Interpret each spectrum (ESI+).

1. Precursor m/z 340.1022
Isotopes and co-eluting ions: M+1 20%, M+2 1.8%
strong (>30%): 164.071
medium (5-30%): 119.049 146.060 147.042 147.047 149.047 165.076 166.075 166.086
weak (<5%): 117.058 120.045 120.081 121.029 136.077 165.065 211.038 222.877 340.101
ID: Ion C15H18NO8+, likely [M+H]+ of C15H17NO8; structure open. Confidence 0.81. It comes off at 1.1 min. Collision energy 15.
Peak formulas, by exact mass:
- 340.101: precursor
- 166.086: C9H12NO2+
- 164.071: C9H10NO2+
- 146.060: C9H8NO+
- 120.045: C7H6NO+
- 119.049: C8H7O+

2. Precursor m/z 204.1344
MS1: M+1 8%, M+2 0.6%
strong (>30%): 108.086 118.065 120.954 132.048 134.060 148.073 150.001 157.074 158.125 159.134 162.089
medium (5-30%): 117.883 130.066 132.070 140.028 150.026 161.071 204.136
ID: Tentative composition C8H18N3O3+. This spectrum alone may not be enough to confirm it. Much of the strong signal is not assigned to this ion. It comes off at 1.2 min. Collision energy 15.

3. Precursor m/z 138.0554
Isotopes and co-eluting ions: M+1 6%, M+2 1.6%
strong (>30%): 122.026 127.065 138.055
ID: The ion is C7H8NO2+. This scan alone may not settle the call. It comes off at 1.0 min. Collision energy 15.

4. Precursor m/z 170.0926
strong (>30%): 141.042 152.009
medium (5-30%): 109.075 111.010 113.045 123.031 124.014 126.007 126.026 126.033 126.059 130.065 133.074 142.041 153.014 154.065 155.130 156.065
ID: Tentative composition C7H12N3O2+. Much of the strong signal is not assigned to this ion. The spectrum may be mixed. It comes off at 1.0 min. Collision energy 15.

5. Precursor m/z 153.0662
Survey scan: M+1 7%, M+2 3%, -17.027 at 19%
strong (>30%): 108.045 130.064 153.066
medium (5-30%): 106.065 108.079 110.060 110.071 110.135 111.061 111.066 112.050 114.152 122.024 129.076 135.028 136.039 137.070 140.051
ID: The ion is C7H9N2O2+. It comes off at 0.9 min. Collision energy 15.

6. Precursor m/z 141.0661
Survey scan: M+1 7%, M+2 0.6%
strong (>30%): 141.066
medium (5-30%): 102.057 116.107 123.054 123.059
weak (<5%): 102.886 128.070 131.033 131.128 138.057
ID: The ion is C6H9N2O2+. This scan alone may not settle the call. It comes off at 0.7 min. Collision energy 15.

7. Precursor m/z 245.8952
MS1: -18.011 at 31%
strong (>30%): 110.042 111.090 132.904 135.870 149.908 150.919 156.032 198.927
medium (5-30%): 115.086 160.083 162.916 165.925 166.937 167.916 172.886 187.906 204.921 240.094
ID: Reads as inorganic or metal-containing ion. This scan alone may not settle the call. Confidence 0.78. It comes off at 0.5 min. Collision energy 15.

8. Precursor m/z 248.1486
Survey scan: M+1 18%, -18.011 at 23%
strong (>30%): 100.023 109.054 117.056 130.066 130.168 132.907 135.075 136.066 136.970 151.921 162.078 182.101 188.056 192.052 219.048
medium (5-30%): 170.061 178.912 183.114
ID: By mass alone: 130.066 C9H8N+. It comes off at 1.2 min. Collision energy 15.

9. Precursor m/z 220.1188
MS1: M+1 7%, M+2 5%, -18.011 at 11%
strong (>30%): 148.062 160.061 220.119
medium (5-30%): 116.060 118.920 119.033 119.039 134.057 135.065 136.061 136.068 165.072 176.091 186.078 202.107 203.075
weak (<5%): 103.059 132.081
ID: Tentatively Zeatin, CC(=CCNc1nc[nH]c2ncnc1-2)CO or a related isomer (C10H13N5O, [M+H]+). Confidence 0.60. It comes off at 1.1 min. Collision energy 15.
Ranked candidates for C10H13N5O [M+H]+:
- Zeatin, CC(=CCNc1nc[nH]c2ncnc1-2)CO, p=48%
- CC1(C)OC1CNc1ncnc2nc[nH]c12 (in silico), p=7%
- 3-ethyl-1-(7H-purin-6-yl)azetidin-3-ol, CCC1(O)CN(c2ncnc3nc[nH]c23)C1, p=4%
- none of these, p=41%
Peak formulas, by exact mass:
- 220.119: precursor
- 202.107: C10H12N5+ (loss of H2O)
- 186.078: C9H8N5+ (loss of CH6O)
- 160.061: C7H6N5+ (loss of C3H8O)
- 148.062: C6H6N5+ (loss of C4H8O)
- 136.061: C5H6N5+ (loss of C5H8O)
- 135.065: C6H7N4+ (loss of C4H7NO)

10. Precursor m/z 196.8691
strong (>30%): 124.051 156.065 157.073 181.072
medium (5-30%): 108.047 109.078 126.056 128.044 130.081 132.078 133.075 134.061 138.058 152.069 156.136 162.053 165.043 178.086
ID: No annotation. The spectrum may be mixed. It comes off at 0.8 min. Collision energy 15.

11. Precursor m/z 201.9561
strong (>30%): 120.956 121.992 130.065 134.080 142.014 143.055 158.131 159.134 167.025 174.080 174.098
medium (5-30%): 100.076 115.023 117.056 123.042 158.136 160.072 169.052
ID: No annotation. The spectrum may be mixed. It comes off at 1.2 min. Collision energy 15.

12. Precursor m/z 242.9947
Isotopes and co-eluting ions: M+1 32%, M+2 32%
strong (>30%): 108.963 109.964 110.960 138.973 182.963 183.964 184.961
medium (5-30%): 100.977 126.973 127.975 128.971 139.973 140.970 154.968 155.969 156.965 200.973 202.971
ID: Reads as inorganic or metal-containing ion. Confidence 0.80. It comes off at 0.6 min. Collision energy 15.

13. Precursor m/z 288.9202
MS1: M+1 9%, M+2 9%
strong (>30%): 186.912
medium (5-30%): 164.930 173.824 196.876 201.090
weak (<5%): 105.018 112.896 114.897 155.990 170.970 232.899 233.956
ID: Reads as inorganic or metal-containing ion. Confidence 0.80. It comes off at 0.7 min. Collision energy 15.

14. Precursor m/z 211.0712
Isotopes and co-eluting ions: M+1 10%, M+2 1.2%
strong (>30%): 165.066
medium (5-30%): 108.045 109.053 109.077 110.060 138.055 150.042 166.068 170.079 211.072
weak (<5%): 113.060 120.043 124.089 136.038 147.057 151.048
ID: Tentatively 2-[(1-methyl-6-oxopyridine-3-carbonyl)amino]acetic acid, Cn1cc(C(=O)NCC(=O)O)ccc1=O (C9H10N2O4, [M+H]+). Likely class: Carboxylic acids and derivatives. Confidence 0.62. It comes off at 0.9 min. Collision energy 15.
Ranked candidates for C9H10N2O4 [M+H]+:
- 2-[(1-methyl-6-oxopyridine-3-carbonyl)amino]acetic acid, Cn1cc(C(=O)NCC(=O)O)ccc1=O, p=62%
- none of these, p=38%
Peak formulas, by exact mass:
- 211.072: precursor
- 165.066: C8H9N2O2+ (loss of CH2O2)
- 147.057: C8H7N2O+ (loss of CH2O2 + H2O)
- 138.055: C7H8NO2+ (loss of C2H3NO2)
- 110.060: C6H8NO+
- 109.077: C6H9N2+
- 108.045: C6H6NO+

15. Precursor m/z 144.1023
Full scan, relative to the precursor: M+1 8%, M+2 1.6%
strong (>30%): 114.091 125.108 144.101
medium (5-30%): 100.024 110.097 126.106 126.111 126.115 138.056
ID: The ion is C7H14NO2+. This scan alone may not settle the call. It comes off at 0.8 min. Collision energy 15.

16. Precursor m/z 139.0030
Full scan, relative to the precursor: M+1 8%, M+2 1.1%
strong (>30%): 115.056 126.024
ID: Tentative composition C6H3O4+. This ion alone may not settle the call. Much of the strong signal is not assigned to this ion. It comes off at 1.1 min. Collision energy 15.

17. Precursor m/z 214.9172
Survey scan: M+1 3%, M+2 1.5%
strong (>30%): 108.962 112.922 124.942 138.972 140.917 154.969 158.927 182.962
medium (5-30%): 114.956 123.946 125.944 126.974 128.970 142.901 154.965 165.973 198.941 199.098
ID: Reads as inorganic or metal-containing ion. Confidence 0.80. It comes off at 0.6 min. Collision energy 15.

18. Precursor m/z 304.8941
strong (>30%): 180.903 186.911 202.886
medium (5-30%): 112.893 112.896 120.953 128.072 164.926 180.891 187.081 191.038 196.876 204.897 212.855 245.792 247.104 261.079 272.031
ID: Reads as inorganic or metal-containing ion. Confidence 0.80. It comes off at 0.7 min. Collision energy 15.

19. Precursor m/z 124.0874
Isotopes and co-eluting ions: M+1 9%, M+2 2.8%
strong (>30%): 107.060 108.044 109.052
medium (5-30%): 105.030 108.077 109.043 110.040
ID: The ion is C6H10N3+. May be an in-source fragment. It comes off at 0.8 min. Collision energy 15.

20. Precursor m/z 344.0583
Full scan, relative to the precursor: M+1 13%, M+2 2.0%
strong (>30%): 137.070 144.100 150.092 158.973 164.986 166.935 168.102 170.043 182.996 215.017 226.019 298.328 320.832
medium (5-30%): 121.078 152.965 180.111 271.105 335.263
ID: Tentative composition C11H15NNaO10+. This spectrum alone may not be enough to confirm it. Much of the strong signal is not assigned to this ion. It comes off at 1.2 min. Collision energy 15.

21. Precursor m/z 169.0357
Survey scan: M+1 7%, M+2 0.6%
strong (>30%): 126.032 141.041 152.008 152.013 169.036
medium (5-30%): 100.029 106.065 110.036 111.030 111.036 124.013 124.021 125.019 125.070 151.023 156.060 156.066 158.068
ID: Tentatively Uric acid, O=c1[nH]c(=O)c2[nH]c(O)nc2[nH]1 (C5H4N4O3, [M+H]+). It comes off at 0.9 min. Collision energy 15.

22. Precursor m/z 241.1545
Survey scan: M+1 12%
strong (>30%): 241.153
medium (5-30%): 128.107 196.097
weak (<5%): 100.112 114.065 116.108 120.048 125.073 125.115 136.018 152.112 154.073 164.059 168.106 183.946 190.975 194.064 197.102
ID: Tentative composition C12H21N2O3+. This scan alone may not settle the call. It comes off at 1.1 min. Collision energy 15.

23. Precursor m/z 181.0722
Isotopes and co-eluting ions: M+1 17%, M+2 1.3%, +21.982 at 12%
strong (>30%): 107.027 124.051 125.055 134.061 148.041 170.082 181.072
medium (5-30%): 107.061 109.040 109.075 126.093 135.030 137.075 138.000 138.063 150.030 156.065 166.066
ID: Tentative composition C7H9N4O2+. This scan alone may not settle the call. Much of the strong signal is not assigned to this ion. It comes off at 0.9 min. Collision energy 15.

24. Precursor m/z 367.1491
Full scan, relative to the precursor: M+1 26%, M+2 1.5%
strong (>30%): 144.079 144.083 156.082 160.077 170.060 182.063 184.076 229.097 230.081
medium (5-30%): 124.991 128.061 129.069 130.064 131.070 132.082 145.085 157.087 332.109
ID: The ion at 184.076 would be the monomer if this is a proton-bound dimer. By mass alone: 156.082 C11H10N+, 132.082 C9H10N+. It comes off at 1.0 min. Collision energy 15.

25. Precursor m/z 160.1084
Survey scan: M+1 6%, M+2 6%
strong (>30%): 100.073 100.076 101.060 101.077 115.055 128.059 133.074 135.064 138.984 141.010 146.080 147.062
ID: Tentative composition C6H14N3O2+. This scan alone may not settle the call. Much of the strong signal is not assigned to this ion. It comes off at 1.2 min. Collision energy 15.

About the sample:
Mass spectrometer: Waters SYNAPT G2-S
